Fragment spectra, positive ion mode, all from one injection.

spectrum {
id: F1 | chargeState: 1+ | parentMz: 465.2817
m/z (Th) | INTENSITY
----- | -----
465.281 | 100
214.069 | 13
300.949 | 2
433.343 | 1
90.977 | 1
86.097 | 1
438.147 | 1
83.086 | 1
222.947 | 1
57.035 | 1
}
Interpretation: Tentative composition C24H42NaO7+. May be an in-source fragment. The spectrum may be mixed. Observed at 8.6 min. CE 40.

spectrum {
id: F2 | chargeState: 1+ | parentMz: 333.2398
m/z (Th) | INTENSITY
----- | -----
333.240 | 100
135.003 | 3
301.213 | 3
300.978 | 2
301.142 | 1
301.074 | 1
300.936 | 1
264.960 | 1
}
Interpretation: The ion is C19H34NaO3+. This ion alone may not settle the call. Observed at 8.6 min. CE 40.

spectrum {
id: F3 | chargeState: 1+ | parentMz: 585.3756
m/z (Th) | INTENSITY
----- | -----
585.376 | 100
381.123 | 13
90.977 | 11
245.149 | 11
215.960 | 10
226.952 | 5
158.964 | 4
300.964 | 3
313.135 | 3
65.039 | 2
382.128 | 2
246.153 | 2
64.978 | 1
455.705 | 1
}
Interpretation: Small ions: 65.039 C5H5+. Observed at 8.6 min. CE 40.

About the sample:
Organism: Triticum aestivum
Mass spectrometer: Thermo Q Exactive HF-X Orbitrap
Method: positive polarity, C18
Material: grain
Strain: Zhengmai 7698
Extract: 80% methanol
Run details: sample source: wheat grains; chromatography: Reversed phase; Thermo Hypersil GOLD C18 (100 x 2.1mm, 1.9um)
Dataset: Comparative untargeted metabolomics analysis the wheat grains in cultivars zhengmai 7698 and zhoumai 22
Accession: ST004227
